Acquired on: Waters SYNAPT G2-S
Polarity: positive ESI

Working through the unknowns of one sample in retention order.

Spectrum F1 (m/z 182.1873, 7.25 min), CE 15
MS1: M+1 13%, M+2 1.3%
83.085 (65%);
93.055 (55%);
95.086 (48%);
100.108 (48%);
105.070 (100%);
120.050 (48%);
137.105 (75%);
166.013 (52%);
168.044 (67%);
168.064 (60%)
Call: Fragments with one fitting formula: 83.085 C6H11+.

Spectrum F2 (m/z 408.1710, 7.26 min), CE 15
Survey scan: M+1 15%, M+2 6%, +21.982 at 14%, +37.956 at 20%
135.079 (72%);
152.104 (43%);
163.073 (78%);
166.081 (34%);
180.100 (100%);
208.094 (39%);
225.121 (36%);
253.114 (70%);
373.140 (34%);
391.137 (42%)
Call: Unassigned.

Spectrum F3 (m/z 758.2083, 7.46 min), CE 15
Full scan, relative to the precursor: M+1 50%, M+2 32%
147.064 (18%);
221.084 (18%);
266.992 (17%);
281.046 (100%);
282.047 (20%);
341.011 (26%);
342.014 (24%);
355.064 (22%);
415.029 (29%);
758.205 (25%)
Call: Ranked ion formulas (unconfirmed): C39H36NO15+ (89% of fragment height); C32H40NO20+ (89% of fragment height).

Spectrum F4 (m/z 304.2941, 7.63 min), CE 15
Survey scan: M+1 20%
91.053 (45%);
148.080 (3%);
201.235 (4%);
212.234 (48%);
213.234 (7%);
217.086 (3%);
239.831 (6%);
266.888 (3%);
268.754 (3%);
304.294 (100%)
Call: Ranked ion formulas (unconfirmed): C16H38N3O2+ (47% of fragment height).

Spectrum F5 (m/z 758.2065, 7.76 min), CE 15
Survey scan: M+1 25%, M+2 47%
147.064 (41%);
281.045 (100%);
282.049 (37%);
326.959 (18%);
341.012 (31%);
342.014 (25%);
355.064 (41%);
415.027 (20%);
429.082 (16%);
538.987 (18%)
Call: Ranked ion formulas (unconfirmed): C33H41ClNO17+ (96% of fragment height).

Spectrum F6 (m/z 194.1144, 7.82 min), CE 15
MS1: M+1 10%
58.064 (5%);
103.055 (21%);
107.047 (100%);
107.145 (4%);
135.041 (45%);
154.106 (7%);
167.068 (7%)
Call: Tentative composition C11H16NO2+.
Annotated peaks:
  m/z 58.064 C3H8N+
  m/z 103.055 C8H7+ loss of C3H9NO2
  m/z 107.047 C7H7O+ loss of C4H9NO

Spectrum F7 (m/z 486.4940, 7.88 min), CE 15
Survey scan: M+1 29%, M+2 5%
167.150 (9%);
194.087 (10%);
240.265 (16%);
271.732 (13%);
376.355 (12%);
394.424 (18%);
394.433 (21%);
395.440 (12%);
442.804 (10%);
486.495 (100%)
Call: Unassigned.

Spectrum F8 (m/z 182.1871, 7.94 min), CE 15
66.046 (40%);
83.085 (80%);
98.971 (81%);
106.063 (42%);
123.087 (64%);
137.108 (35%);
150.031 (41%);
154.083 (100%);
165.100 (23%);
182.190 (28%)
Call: Unassigned. The spectrum may be mixed.

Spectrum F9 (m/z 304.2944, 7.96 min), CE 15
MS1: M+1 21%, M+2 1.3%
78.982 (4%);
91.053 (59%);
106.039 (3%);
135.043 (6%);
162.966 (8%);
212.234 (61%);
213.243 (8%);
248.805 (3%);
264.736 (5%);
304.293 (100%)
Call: Ranked ion formulas (unconfirmed): C16H38N3O2+ (59% of fragment height).

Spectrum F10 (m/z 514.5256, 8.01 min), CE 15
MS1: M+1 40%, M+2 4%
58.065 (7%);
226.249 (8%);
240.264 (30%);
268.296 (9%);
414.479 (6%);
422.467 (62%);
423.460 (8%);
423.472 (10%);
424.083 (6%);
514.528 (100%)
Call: Precursor loses C3H9NO2 to 423.460. Fragments with one fitting formula: 58.065 C3H8N+.

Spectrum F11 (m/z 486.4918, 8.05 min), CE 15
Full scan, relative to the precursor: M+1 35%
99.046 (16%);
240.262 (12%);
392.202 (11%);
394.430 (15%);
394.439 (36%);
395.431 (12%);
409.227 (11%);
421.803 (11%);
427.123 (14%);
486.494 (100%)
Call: Precursor loses C3H9NO2 to 395.431.

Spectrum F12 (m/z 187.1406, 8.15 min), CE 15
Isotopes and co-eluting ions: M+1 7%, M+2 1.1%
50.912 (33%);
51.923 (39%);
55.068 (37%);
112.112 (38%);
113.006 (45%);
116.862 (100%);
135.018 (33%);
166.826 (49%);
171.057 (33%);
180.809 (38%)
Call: Fragments with one fitting formula: 112.112 C7H14N+.

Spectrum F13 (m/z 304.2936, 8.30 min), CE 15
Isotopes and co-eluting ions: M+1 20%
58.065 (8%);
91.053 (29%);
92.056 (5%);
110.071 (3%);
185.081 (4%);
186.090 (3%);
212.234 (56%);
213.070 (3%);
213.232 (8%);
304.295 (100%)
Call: Precursor loses C3H9NO2 to 213.232. Fragments with one fitting formula: 58.065 C3H8N+. Ranked ion formulas (unconfirmed): C16H38N3O2+ (49% of fragment height).

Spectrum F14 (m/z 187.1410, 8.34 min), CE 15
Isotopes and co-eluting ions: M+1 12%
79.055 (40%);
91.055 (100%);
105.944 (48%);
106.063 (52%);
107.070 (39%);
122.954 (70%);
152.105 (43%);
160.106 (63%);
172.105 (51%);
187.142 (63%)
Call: Precursor loses H2O + NH3 to 152.105.

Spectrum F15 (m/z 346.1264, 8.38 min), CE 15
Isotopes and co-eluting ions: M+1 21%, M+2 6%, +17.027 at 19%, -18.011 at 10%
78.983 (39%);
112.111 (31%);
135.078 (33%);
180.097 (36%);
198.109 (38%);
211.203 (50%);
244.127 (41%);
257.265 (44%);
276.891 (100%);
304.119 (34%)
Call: Fragments with one fitting formula: 112.111 C7H14N+.
